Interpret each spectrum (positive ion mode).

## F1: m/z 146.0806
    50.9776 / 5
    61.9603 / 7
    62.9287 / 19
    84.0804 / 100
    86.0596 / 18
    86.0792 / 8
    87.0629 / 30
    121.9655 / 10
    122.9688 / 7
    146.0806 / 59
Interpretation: Likely formula C6H11NO3 ([M+H]+, ion C6H12NO3+). Confidence 0.85. Eluted at 3.6 min. Collision energy 35.
Fragment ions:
- 84.0804 = C5H10N+
- 86.0596 = C4H8NO+
- 146.0806 = C6H12NO3+ (precursor)

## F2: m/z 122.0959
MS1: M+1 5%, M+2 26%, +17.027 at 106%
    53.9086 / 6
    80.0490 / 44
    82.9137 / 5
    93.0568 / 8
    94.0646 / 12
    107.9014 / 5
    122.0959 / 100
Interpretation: [M+H]+ of C8H11N; best candidate, uncertain: Propylpyridine, CCCc1ccccn1. Confidence 0.53. Eluted at 3.6 min. Collision energy 35.
Fragment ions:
- 80.0490 = C5H6N+
- 93.0568 = C6H7N+•
- 94.0646 = C6H8N+
- 122.0959 = C8H12N+ (precursor)
Structure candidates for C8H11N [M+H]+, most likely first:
- Propylpyridine, CCCc1ccccn1 (0.53)
- 4-Propylpyridine, CCCc1ccncc1 (0.18)
- 3-Propylpyridine, CCCc1cccnc1 (0.03)
- not listed (0.26)

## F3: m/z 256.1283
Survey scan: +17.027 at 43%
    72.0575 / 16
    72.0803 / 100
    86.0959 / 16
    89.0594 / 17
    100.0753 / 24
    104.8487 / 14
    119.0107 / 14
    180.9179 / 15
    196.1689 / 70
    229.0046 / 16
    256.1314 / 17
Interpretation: Ion formula C11H18N3O4+; adduct and structure open. A better scan would help confirm this. Confidence 0.97. Eluted at 3.6 min. Collision energy 35.
Fragment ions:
- 72.0803 = C4H10N+
- 86.0959 = C5H12N+
- 89.0594 = C4H9O2+
- 100.0753 = C5H10NO+

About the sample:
Source: Homo sapiens
Mass spectrometer: Obitrap ID-X Tribrid
Method: HILIC, positive ESI, metabolomics
Time: 872 days post-mortem
Decomposition stage: Skeletonised
Material: tibial bone
Clinical group: deceased body donor
Project: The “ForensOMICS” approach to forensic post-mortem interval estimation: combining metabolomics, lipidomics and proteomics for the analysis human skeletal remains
